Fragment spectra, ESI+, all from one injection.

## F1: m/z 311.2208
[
293.2078		624
279.2140		363
275.1964		229
247.2036		276 C17H27O+ (CH2O2 + H2O lost)
229.1956		283 C17H25+ (CH6O4 lost)
213.1251		234
183.1449		261
175.1098		231
147.1145		235
145.1000		265 C11H13+
133.1002		485 C10H13+
131.0854		462 C10H11+
125.0961		292 C8H13O+
121.1018		553 C9H13+
121.0653		267 C8H9O+
119.0852		280 C9H11+
107.0852		387 C8H11+
105.0695		516 C8H9+
97.0996		294
95.0857		832 C7H11+
93.0684		485
84.9600		999
83.0852		984 C6H11+
81.0694		653 C6H9+
69.0705		419 C5H9+
67.0544		859 C5H7+
57.0709		352 C4H9+
43.0183		314 C2H3O+
]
The ion is C18H31O4+. Confidence 0.99.

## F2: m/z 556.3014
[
556.2999		523 precursor
524.2147		50
498.2257		116 C22H38NNaO8P+ (C4H10 lost)
497.2276		670 C23H39NaO8P+ (C3H9N lost)
436.2773		73 C19H44NNaO6P+
415.2427		47
380.2853		57
373.2315		55
365.1173		42
363.1873		57
349.0497		46
341.2189		67
318.1010		49
317.1407		73
257.2193		55
217.0300		60
195.9930		52
191.1377		54
146.9822		48 C2H5NaO4P+
142.9356		113
109.0630		41 C5H10NaO+
104.1075		999 C5H14NO+
86.0971		191 C5H12N+
70.0637		56 C4H8N+
]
Tentatively the lipid PC 18:2 (C26H48NO8P, [M+Na]+). Confidence 0.57.

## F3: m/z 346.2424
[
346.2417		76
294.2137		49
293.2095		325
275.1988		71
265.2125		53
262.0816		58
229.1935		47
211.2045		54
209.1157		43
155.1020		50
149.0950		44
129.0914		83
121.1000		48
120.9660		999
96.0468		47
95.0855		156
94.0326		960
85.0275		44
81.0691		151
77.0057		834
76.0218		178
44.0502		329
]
By mass alone: 95.0855 C7H11+, 44.0502 C2H6N+.

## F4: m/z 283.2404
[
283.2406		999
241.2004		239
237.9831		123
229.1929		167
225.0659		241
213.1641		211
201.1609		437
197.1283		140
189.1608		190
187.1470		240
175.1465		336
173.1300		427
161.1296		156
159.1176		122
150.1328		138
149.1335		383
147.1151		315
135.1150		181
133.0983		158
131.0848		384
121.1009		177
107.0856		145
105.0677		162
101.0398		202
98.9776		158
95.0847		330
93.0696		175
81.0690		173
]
The ion is C21H31+. This scan alone may not settle the call.

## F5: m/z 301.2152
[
283.1095		180
256.1196		163
255.1114		738
241.1931		163 C18H25+ (C2H4O2 lost)
241.0949		488
189.1627		854 C14H21+
165.1632		605 C12H21+
161.1320		325 C12H17+
151.1111		179 C10H15O+
147.1154		231 C11H15+
133.1016		643 C10H13+
131.0856		344 C10H11+
123.1165		352 C9H15+
121.1002		328 C9H13+
119.0856		445 C9H11+
109.1018		809 C8H13+
109.0640		232 C7H9O+
107.0845		399 C8H11+
95.0857		805 C7H11+
83.0858		760 C6H11+
81.0704		999 C6H9+
79.0532		200 C6H7+
73.0646		173 C4H9O+
69.0701		407 C5H9+
67.0549		558 C5H7+
57.0696		326 C4H9+
55.0539		439 C4H7+
43.0545		225 C3H7+
]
Best ion formula, uncertain: C20H29O2+. This scan alone may not settle the call. Confidence 0.77.

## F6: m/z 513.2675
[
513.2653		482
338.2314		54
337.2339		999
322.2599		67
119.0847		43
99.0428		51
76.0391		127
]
Precursor loses C6H8O6 to 337.2339. By mass alone: 76.0391 C2H6NO2+.

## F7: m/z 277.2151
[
277.2139		317 precursor
215.8698		169
173.1298		280
171.1161		228
161.1300		231
160.0596		161
149.1301		281
147.1137		236
135.1175		529 C10H15+
125.0972		202
123.0781		253
119.0849		596 C9H11+
107.0859		241 C8H11+
97.0649		166 C6H9O+
95.0864		999 C7H11+
93.0696		841 C7H9+
91.0531		388 C7H7+
83.0848		192 C6H11+
83.0476		171
81.0702		272 C6H9+
81.0342		350 C5H5O+
79.0538		701 C6H7+
71.0489		252 C4H7O+
69.0702		532 C5H9+
67.0548		876 C5H7+
57.0690		186 C4H9+
55.0543		650 C4H7+
43.0553		284 C3H7+
]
C18H29O2+; most likely C18H28O2 as [M+H]+. No structure assigned. Likely class: Fatty Acyls. Confidence 0.89.

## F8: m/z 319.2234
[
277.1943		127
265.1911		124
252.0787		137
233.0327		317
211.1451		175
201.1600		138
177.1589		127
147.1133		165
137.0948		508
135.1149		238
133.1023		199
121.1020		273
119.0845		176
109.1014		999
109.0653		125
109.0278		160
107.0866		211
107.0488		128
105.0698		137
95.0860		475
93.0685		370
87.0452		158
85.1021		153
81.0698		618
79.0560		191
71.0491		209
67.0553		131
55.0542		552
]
Formula candidates: C18H32NaO3+ (score 0.09, explains 79%). Precursor loses 3 H2O to 265.1911. By mass alone: 121.1020 C9H13+, 109.1014 C8H13+, 109.0653 C7H9O+, 107.0866 C8H11+, 105.0698 C8H9+, 95.0860 C7H11+, 85.1021 C6H13+, 81.0698 C6H9+, 67.0553 C5H7+, 55.0542 C4H7+.

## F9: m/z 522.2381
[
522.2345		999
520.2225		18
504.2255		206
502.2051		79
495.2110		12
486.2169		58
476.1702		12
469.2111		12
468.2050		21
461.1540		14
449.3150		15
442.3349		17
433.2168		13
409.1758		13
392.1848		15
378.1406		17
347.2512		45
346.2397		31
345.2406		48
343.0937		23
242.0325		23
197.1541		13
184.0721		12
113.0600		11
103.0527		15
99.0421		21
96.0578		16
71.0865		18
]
Precursor loses H2O to 504.2255, 2 H2O to 486.2169, 3 H2O to 468.2050. By mass alone: 71.0865 C5H11+.

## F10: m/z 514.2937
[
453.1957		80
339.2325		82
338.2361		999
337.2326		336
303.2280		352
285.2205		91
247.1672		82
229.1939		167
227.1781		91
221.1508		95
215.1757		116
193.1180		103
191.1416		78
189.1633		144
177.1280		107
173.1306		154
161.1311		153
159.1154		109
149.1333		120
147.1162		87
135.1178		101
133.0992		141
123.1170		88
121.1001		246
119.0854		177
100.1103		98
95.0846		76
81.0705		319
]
By mass alone: 149.1333 C11H17+, 147.1162 C11H15+, 135.1178 C10H15+, 123.1170 C9H15+, 119.0854 C9H11+, 81.0705 C6H9+.

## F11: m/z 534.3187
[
517.3053		144
516.3068		810 C26H47NO7P+ (H2O lost)
498.2919		78
436.2823		82 C21H43NO6P+ (C5H6O2 lost)
359.2545		100 C23H35O3+
258.1075		49 C8H21NO6P+
239.1277		43 C13H19O4+
184.0719		999 C5H15NO4P+
104.1070		946 C5H14NO+
60.0819		92 C3H10N+
]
Probably PC 18:2, C26H48NO8P, as [M+H]+. Confidence 0.82.

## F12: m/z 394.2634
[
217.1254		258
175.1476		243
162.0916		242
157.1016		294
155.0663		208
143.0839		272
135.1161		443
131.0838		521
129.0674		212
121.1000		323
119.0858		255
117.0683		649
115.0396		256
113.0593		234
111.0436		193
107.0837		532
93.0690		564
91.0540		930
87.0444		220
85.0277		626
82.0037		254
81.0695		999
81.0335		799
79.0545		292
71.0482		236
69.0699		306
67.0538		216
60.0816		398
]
By mass alone: 157.1016 C12H13+, 119.0858 C9H11+, 91.0540 C7H7+, 87.0444 C4H7O2+, 81.0695 C6H9+, 79.0545 C6H7+, 69.0699 C5H9+, 67.0538 C5H7+, 60.0816 C3H10N+. Commonly read as 91.0540 (benzyl or tropylium), though other structures fit.

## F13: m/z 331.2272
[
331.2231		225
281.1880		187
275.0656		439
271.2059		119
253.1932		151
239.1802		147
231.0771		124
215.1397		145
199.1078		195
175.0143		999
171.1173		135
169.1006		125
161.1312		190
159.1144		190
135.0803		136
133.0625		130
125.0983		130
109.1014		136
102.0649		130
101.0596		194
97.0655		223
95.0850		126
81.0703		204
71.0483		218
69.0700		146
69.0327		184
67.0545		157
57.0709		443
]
Precursor loses C2H4O2 to 271.2059. By mass alone: 171.1173 C13H15+, 169.1006 C13H13+, 109.1014 C8H13+, 102.0649 C3H8N3O+, 97.0655 C6H9O+, 95.0850 C7H11+, 81.0703 C6H9+, 69.0700 C5H9+, 67.0545 C5H7+, 57.0709 C4H9+.

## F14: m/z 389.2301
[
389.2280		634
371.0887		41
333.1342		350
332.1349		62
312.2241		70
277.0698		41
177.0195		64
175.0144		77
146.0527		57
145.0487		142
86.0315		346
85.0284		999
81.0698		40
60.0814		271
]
By mass alone: 85.0284 C4H5O2+, 60.0814 C3H10N+. Commonly read as 85.0284 (the acylcarnitine marker), though other structures fit.

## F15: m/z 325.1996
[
237.1109		705 C13H17O4+ (C5H12O lost)
209.1155		999 C12H17O3+
153.0540		86 C8H9O3+
115.0372		59
71.0858		64 C5H11+
57.0698		107 C4H9+
]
C18H29O5+; most likely C18H28O5 as [M+H]+. No structure assigned. Confidence 0.80.

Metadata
Source: Homo sapiens
Acquired on: 6545 Q-TOF LC/MS
Dataset: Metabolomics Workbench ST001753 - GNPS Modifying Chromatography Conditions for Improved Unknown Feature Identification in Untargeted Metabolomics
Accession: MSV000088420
